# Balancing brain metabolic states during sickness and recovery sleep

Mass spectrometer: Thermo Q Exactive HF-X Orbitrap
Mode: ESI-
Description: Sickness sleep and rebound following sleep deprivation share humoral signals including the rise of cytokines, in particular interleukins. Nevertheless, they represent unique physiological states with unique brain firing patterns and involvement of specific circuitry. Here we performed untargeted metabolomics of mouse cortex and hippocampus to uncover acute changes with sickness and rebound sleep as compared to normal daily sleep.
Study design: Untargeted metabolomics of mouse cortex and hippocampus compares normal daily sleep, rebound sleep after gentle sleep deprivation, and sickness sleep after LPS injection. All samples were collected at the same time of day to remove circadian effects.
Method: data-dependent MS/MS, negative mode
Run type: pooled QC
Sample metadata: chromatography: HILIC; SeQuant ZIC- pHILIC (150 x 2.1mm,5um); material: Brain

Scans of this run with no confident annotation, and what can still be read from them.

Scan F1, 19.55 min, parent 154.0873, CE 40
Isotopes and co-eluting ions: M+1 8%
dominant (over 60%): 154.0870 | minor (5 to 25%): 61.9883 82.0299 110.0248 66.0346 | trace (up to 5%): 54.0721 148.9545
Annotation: Ion formula C8H12NO2-; adduct and structure open.

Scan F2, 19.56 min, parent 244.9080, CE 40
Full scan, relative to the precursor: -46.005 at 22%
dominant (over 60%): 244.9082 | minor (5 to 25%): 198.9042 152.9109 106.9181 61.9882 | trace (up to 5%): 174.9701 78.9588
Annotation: Likely inorganic or metal-containing ion. Confidence 0.80.

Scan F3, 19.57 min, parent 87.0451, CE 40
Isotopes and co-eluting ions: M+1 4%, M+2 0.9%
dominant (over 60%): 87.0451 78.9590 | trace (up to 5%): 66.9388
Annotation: Ion formula C4H7O2-; adduct and structure open. Another ion of the same compound would help confirm this.

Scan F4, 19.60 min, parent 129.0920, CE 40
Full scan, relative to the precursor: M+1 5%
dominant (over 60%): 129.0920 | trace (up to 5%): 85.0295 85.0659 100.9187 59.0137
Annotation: Likely formula C7H14O2 ([M-H]-, ion C7H13O2-). Confidence 0.80.
Candidates for C7H14O2 [M-H]-, with the chance of each: 2-ethyl-3-methylbutanoic acid, CCC(C(=O)O)C(C)C 12% | 2-Ethyl-2-methylbutanoic acid, CCC(C)(CC)C(=O)O 5% | 4-methylhex-1-ene-2,3-diol, C=C(O)C(O)C(C)CC 4% | none of these 79%
Assigned peaks: 59.0137 C2H3O2- (loss of C5H10) | 85.0295 C4H5O2- (loss of C3H8) | 85.0659 C5H9O- (loss of C2H4O) | 129.0920 C7H13O2- precursor

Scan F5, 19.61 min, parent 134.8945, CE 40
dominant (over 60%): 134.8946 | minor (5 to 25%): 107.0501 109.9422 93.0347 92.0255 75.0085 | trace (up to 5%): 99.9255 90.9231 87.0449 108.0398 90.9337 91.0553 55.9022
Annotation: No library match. No confident formula. The spectrum may be mixed.

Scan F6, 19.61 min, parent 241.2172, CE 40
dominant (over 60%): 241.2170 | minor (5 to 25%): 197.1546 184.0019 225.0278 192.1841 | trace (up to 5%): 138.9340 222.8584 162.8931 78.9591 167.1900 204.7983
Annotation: Likely formula C15H30O2 ([M-H]-, ion C15H29O2-). The spectrum may be mixed.

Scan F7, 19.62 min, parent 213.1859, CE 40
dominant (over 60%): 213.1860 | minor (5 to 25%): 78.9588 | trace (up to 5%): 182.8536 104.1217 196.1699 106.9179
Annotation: Ion formula C13H25O2-; adduct and structure open.

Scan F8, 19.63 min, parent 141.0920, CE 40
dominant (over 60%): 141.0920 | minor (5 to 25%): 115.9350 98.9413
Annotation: Ion formula C8H13O2-; adduct and structure open. May be an in-source fragment. The spectrum may be mixed.
